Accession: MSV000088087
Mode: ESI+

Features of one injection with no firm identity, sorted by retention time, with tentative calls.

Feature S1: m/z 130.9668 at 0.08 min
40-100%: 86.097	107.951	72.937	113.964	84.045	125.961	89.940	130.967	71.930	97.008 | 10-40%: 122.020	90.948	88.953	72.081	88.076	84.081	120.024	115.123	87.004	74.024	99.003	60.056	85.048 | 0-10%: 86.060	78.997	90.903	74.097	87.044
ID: Likely iron adduct ion: FeC2H5NO2+. Estimated probability 0.97.

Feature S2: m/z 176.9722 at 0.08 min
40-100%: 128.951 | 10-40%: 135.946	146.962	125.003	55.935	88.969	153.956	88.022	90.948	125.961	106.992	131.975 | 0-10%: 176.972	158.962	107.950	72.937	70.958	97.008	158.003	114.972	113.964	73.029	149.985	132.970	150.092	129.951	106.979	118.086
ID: Likely inorganic or metal-containing ion. Estimated probability 0.80.

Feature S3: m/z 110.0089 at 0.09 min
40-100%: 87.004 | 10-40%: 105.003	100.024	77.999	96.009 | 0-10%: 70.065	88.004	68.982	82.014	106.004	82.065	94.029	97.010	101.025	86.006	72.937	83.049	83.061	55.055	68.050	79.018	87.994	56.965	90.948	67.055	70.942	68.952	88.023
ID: Likely magnesium adduct ion: MgC3H4NO2+. Estimated probability 0.94.

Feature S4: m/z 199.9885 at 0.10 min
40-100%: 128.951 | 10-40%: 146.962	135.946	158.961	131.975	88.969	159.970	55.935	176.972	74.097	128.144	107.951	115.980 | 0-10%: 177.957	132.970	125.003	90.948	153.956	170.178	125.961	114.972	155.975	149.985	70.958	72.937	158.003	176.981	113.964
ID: Likely inorganic or metal-containing ion. Estimated probability 0.80.

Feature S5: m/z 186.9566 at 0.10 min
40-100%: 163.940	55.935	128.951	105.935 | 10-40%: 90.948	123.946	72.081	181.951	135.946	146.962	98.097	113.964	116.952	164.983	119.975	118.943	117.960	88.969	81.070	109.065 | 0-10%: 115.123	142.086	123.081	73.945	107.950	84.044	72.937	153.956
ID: Likely inorganic or metal-containing ion. Estimated probability 0.80.

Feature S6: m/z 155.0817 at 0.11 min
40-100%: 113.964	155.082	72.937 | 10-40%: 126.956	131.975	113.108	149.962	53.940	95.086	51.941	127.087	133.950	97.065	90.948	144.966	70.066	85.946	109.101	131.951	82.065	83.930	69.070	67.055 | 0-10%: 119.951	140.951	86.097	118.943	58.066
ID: C7H11N2O2+; most likely C7H10N2O2 as [M+H]+. No structure assigned. Some main peaks are unassigned, so the spectrum may be mixed.

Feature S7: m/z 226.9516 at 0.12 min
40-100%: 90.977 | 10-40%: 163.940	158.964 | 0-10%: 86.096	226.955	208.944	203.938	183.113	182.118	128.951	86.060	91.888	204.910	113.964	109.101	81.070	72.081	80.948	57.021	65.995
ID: Likely inorganic or metal-containing ion. Estimated probability 0.80.

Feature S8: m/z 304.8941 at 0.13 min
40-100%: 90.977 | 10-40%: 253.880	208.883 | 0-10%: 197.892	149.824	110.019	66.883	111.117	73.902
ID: Likely inorganic or metal-containing ion. Estimated probability 0.80.

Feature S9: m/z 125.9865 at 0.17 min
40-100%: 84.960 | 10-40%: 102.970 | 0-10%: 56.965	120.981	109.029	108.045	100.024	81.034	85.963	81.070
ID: Likely calcium adduct ion: CaC3H4NO2+. Estimated probability 0.65.

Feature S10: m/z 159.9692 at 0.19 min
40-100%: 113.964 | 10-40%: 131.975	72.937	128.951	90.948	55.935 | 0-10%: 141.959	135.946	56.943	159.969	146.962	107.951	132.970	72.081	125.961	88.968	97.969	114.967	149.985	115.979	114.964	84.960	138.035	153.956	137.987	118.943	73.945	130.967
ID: Likely inorganic or metal-containing ion. Estimated probability 0.80.

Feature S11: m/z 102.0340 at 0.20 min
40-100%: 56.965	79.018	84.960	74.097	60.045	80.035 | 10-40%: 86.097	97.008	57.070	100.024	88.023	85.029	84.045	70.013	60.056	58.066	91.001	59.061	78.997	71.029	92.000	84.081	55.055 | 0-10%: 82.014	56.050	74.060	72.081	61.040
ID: No formula scored well. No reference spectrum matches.

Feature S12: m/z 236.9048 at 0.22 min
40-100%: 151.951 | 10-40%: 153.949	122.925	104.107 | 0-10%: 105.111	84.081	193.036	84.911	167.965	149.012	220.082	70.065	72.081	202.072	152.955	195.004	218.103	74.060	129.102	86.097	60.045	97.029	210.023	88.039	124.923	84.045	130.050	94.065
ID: No formula scored well. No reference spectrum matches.

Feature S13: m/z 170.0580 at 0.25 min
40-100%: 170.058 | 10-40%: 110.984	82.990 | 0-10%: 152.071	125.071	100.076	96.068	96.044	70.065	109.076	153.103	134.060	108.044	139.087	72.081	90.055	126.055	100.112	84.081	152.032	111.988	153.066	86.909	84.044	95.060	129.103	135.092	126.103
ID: Precursor loses C3H9N to 110.984. Fragments with one fitting formula: 126.055 C6H8NO2+, 108.044 C6H6NO+, 96.044 C5H6NO+, 90.055 C3H8NO2+, 72.081 C4H10N+, 70.065 C4H8N+. No formula scored well. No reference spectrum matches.

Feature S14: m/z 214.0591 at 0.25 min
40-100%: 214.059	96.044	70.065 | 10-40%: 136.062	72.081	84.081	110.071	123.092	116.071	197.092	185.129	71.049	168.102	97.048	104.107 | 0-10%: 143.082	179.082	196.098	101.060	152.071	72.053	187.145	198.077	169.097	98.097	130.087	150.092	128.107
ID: Best ion formula, uncertain: C6H13KN3O3+. This scan alone may not settle the call. Estimated probability 0.76.
Candidates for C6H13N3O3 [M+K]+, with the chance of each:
  Citrulline, NC(=O)NCCCC(N)C(=O)O 0.17
  something else 0.83
Fragment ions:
  70.065 = C4H8N+
  71.049 = C4H7O+
  72.081 = C4H10N+
  84.081 = C5H10N+
  96.044 = C5H6NO+
  98.097 = C6H12N+
  101.060 = C5H9O2+
  110.071 = C5H8N3+
  116.071 = C5H10NO2+ (loss of CH3KN2O)
  130.087 = C6H12NO2+ (loss of HKN2O)
  143.082 = C6H11N2O2+ (loss of H2KNO)
  214.059 = C6H13KN3O3+ (precursor)

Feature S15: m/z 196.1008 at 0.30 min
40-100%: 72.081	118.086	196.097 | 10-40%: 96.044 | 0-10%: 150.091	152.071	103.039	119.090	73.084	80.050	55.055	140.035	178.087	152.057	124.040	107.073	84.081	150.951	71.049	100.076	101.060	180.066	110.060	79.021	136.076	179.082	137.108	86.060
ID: Fragments with one fitting formula: 118.086 C5H12NO2+, 72.081 C4H10N+. No formula scored well. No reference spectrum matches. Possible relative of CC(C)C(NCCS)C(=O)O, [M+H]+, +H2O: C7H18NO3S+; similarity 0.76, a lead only.
